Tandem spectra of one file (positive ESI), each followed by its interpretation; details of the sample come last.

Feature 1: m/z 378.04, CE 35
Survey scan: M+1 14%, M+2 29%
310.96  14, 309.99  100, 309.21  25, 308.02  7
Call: Likely Prochloraz, CCCN(CCOc1c(Cl)cc(Cl)cc1Cl)C(=O)n1ccnc1 (C15H16Cl3N3O2, [M+H]+). What was isolated is the M+2 isotope of that ion. Retention 32.0 min.

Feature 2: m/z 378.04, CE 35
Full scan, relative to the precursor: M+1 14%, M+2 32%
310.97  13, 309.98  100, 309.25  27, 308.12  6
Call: Tentative composition C15H17Cl3N3O2+. What was isolated is the M+2 isotope of that ion. Retention 33.5 min.

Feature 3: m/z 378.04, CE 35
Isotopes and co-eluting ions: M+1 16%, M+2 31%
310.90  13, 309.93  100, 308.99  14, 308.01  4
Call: Tentative composition C15H17Cl3N3O2+. What was isolated is the M+2 isotope of that ion. Retention 32.6 min.

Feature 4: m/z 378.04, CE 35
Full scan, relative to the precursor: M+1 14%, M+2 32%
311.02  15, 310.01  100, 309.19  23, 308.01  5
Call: Tentative composition C15H17Cl3N3O2+. What was isolated is the M+2 isotope of that ion. Retention 33.3 min.

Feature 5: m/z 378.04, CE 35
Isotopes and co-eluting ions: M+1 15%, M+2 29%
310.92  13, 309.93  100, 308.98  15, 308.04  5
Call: Tentative composition C15H17Cl3N3O2+. What was isolated is the M+2 isotope of that ion. Retention 32.5 min.

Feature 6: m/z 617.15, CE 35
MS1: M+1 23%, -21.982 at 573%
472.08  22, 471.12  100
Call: The ion is C27H30NaO15+. This ion alone may not settle the call. Retention 33.0 min.

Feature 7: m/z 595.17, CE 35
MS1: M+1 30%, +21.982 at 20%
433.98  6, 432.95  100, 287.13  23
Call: The ion is C27H31O15+. This scan alone may not settle the call. Retention 33.0 min.

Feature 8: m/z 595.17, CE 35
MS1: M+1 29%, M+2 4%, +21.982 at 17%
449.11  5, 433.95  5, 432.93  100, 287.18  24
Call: The ion is C27H31O15+. This scan alone may not settle the call. Retention 33.2 min.

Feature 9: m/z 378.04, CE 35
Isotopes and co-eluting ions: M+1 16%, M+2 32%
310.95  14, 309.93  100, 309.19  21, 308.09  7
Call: Tentative composition C15H17Cl3N3O2+. What was isolated is the M+2 isotope of that ion. Retention 32.1 min.

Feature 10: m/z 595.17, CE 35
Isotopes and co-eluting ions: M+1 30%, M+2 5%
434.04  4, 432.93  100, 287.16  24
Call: The ion is C27H31O15+. This scan alone may not settle the call. Retention 33.8 min.

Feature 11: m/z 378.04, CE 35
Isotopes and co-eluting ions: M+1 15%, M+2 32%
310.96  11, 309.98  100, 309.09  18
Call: Tentative composition C15H17Cl3N3O2+. What was isolated is the M+2 isotope of that ion. Retention 32.3 min.

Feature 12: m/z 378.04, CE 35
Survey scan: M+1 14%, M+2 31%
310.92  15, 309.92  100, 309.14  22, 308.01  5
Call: Tentative composition C15H17Cl3N3O2+. What was isolated is the M+2 isotope of that ion. Retention 33.6 min.

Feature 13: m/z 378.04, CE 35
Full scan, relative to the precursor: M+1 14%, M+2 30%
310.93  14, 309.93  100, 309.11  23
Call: Tentative composition C15H17Cl3N3O2+. What was isolated is the M+2 isotope of that ion. Retention 33.4 min.

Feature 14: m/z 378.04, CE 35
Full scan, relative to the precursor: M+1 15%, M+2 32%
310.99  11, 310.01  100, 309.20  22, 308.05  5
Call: Tentative composition C15H17Cl3N3O2+. What was isolated is the M+2 isotope of that ion. Retention 32.4 min.

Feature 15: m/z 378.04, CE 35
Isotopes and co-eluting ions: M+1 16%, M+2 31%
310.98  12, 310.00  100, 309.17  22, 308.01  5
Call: Tentative composition C15H17Cl3N3O2+. What was isolated is the M+2 isotope of that ion. Retention 32.2 min.

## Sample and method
Organism listed for the study: Lotus japonicus
Mass spectrometer: LTQ-FT (Thermo Fisher Scientific)
This injection: tissue: leaf; ecotype: B-129; organism: Lotus japonicus
Project: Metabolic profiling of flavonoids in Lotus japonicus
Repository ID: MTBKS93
